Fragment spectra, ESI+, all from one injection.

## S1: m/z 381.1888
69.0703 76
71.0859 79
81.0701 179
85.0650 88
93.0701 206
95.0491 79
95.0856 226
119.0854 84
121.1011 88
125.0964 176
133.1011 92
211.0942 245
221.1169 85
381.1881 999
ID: Tentative composition C18H30NaO7+. This spectrum alone may not be enough to confirm it. Estimated probability 0.51. tR 311 s.
Peak formulas, by exact mass: 381.1881 C18H30NaO7+ precursor; 221.1169 C13H17O3+; 211.0942 C9H16NaO4+; 133.1011 C10H13+; 125.0964 C8H13O+; 121.1011 C9H13+; 119.0854 C9H11+; 95.0856 C7H11+; 95.0491 C6H7O+; 93.0701 C7H9+; 85.0650 C5H9O+; 81.0701 C6H9+; 71.0859 C5H11+; 69.0703 C5H9+

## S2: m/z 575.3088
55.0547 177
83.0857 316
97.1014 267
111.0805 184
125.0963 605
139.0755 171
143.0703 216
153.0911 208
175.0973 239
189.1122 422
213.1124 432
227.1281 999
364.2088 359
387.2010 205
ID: Tentative composition C28H47O12+. tR 312 s.
Peak formulas, by exact mass: 387.2010 C19H31O8+; 227.1281 C12H19O4+; 213.1124 C11H17O4+; 189.1122 C9H17O4+; 175.0973 C8H15O4+; 153.0911 C9H13O2+; 143.0703 C7H11O3+; 139.0755 C8H11O2+; 125.0963 C8H13O+; 111.0805 C7H11O+; 97.1014 C7H13+; 83.0857 C6H11+; 55.0547 C4H7+

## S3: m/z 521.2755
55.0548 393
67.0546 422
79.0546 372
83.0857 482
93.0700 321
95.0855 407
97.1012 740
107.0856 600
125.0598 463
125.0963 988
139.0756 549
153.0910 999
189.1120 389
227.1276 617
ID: Tentative composition C28H41O9+. This ion alone may not settle the call. Estimated probability 0.67. tR 312 s.
Peak formulas, by exact mass: 227.1276 C12H19O4+; 189.1120 C9H17O4+; 153.0910 C9H13O2+; 139.0756 C8H11O2+; 125.0963 C8H13O+; 125.0598 C7H9O2+; 107.0856 C8H11+; 97.1012 C7H13+; 95.0855 C7H11+; 93.0700 C7H9+; 83.0857 C6H11+; 79.0546 C6H7+; 67.0546 C5H7+; 55.0548 C4H7+

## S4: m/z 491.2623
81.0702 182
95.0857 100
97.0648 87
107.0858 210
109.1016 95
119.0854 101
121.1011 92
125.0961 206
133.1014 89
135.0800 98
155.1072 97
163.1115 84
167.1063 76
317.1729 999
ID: By mass alone: 155.1072 C9H15O2+, 133.1014 C10H13+, 125.0961 C8H13O+, 121.1011 C9H13+, 119.0854 C9H11+, 109.1016 C8H13+, 107.0858 C8H11+, 97.0648 C6H9O+, 95.0857 C7H11+, 81.0702 C6H9+. Tentative formulas, best first: C25H40NaO8+ (100% of fragment height). tR 312 s.

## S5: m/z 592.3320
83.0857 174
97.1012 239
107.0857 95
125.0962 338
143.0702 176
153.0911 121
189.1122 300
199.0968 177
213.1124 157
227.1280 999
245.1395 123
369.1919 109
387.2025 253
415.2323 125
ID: Tentative composition C28H50NO12+. tR 312 s.
Peak formulas, by exact mass: 415.2323 C21H35O8+; 387.2025 C19H31O8+; 369.1919 C19H29O7+; 245.1395 C12H21O5+; 227.1280 C12H19O4+; 213.1124 C11H17O4+; 199.0968 C10H15O4+; 189.1122 C9H17O4+; 153.0911 C9H13O2+; 143.0702 C7H11O3+; 125.0962 C8H13O+; 107.0857 C8H11+; 97.1012 C7H13+; 83.0857 C6H11+

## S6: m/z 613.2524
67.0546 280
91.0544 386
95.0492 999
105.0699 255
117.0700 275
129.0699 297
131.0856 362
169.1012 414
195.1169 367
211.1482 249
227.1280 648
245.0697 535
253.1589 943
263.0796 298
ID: By mass alone: 169.1012 C13H13+, 131.0856 C10H11+, 129.0699 C10H9+, 117.0700 C9H9+, 105.0699 C8H9+, 95.0492 C6H7O+, 91.0544 C7H7+, 67.0546 C5H7+. tR 313 s.

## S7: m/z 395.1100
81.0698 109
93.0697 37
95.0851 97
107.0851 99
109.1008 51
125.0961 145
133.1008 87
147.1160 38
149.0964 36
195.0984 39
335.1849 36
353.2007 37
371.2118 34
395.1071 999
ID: By mass alone: 149.0964 C10H13O+, 133.1008 C10H13+, 125.0961 C8H13O+, 109.1008 C8H13+, 107.0851 C8H11+, 95.0851 C7H11+, 93.0697 C7H9+, 81.0698 C6H9+. Tentative formulas, best first: C20H20NaO7+ (79% of fragment height). tR 313 s.

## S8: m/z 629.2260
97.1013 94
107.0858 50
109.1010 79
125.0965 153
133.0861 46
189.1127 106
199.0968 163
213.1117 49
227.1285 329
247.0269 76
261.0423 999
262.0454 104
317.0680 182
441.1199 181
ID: By mass alone: 125.0965 C8H13O+, 109.1010 C8H13+, 107.0858 C8H11+, 97.1013 C7H13+. Tentative formulas, best first: C29H41O13S+ (97% of fragment height). tR 313 s.

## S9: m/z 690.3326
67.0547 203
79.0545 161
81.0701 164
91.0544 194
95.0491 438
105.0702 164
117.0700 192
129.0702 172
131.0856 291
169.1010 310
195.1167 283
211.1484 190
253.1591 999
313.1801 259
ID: Likely formula C32H48O15 ([M+NH4]+, ion C32H52NO15+). Estimated probability 0.82. tR 313 s.
Peak formulas, by exact mass: 313.1801 C20H25O3+; 253.1591 C18H21O+; 211.1484 C16H19+; 195.1167 C15H15+; 169.1010 C13H13+; 131.0856 C10H11+; 129.0702 C10H9+; 117.0700 C9H9+; 105.0702 C8H9+; 95.0491 C6H7O+; 91.0544 C7H7+; 81.0701 C6H9+; 79.0545 C6H7+; 67.0547 C5H7+

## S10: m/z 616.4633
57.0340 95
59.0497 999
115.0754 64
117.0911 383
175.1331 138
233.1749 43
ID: [M+NH4]+ of C30H62O11, probably PPG (10), CC(O)COC(C)COC(C)COC(C)COC(C)COC(C)COC(C)COC(C)COC(C)COC(C)CO. Likely class: Organooxygen compounds. Estimated probability 0.81. tR 314 s.
Chance of each structure for C30H62O11 [M+NH4]+: PPG (10), CC(O)COC(C)COC(C)COC(C)COC(C)COC(C)COC(C)COC(C)COC(C)COC(C)CO: 0.81; CC(O)COC(C)COC(C)COC(C)COC(C)COCC(C)OCC(C)OCC(C)OCC(C)OCC(C)O: 0.06; none of these: 0.13
Peak formulas, by exact mass: 233.1749 C12H25O4+; 175.1331 C9H19O3+; 117.0911 C6H13O2+; 115.0754 C6H11O2+; 59.0497 C3H7O+; 57.0340 C3H5O+

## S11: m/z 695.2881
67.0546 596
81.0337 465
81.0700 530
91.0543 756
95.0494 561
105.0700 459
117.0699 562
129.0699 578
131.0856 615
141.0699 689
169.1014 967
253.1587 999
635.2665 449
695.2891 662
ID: Likely formula C32H48O15 ([M+Na]+, ion C32H48NaO15+). This ion alone may not settle the call. Estimated probability 0.76. tR 314 s.
Peak formulas, by exact mass: 695.2891 C32H48NaO15+ precursor; 635.2665 C30H44NaO13+; 253.1587 C18H21O+; 169.1014 C13H13+; 141.0699 C11H9+; 131.0856 C10H11+; 129.0699 C10H9+; 117.0699 C9H9+; 105.0700 C8H9+; 95.0494 C6H7O+; 91.0543 C7H7+; 81.0700 C6H9+; 81.0337 C5H5O+; 67.0546 C5H7+

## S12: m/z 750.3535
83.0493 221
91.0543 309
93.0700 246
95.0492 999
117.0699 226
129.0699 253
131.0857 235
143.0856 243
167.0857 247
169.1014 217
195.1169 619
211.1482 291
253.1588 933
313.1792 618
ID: Likely formula C34H52O17 ([M+NH4]+, ion C34H56NO17+). Estimated probability 0.75. tR 314 s.
Peak formulas, by exact mass: 313.1792 C20H25O3+; 253.1588 C18H21O+; 211.1482 C16H19+; 195.1169 C15H15+; 169.1014 C13H13+; 167.0857 C13H11+; 143.0856 C11H11+; 131.0857 C10H11+; 129.0699 C10H9+; 117.0699 C9H9+; 95.0492 C6H7O+; 93.0700 C7H9+; 91.0543 C7H7+; 83.0493 C5H7O+

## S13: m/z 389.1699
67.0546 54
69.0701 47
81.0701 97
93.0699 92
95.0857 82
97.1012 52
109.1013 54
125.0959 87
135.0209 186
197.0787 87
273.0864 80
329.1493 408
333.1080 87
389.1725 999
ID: Mass differences fit C4H8 to 333.1080, C2H4O2 to 329.1493. By mass alone: 109.1013 C8H13+, 97.1012 C7H13+, 95.0857 C7H11+, 93.0699 C7H9+, 81.0701 C6H9+, 69.0701 C5H9+, 67.0546 C5H7+. Tentative formulas, best first: C16H31NaO7P+ (96% of fragment height). tR 314 s.

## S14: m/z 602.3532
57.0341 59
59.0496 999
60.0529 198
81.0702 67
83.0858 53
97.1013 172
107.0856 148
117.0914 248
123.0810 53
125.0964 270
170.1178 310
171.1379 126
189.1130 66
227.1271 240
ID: Tentative composition C30H52NO11+. Estimated probability 0.59. tR 315 s.
Peak formulas, by exact mass: 227.1271 C12H19O4+; 189.1130 C9H17O4+; 171.1379 C10H19O2+; 170.1178 C9H16NO2+; 125.0964 C8H13O+; 123.0810 C8H11O+; 117.0914 C6H13O2+; 107.0856 C8H11+; 97.1013 C7H13+; 83.0858 C6H11+; 81.0702 C6H9+; 59.0496 C3H7O+; 57.0341 C3H5O+

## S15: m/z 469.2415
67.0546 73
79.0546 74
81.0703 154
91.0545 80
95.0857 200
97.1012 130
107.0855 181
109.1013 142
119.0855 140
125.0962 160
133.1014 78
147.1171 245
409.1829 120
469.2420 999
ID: Likely formula C22H38O9 ([M+Na]+, ion C22H38NaO9+). A better scan would help confirm this. Estimated probability 0.87. tR 315 s.
Peak formulas, by exact mass: 469.2420 C22H38NaO9+ precursor; 409.1829 C19H30NaO8+; 147.1171 C11H15+; 133.1014 C10H13+; 125.0962 C8H13O+; 119.0855 C9H11+; 109.1013 C8H13+; 107.0855 C8H11+; 97.1012 C7H13+; 95.0857 C7H11+; 91.0545 C7H7+; 81.0703 C6H9+; 79.0546 C6H7+; 67.0546 C5H7+

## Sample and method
Instrument: Q Exactive
Method: C18 RP-UHPLC Q Exactive positive
Run type: blank
Data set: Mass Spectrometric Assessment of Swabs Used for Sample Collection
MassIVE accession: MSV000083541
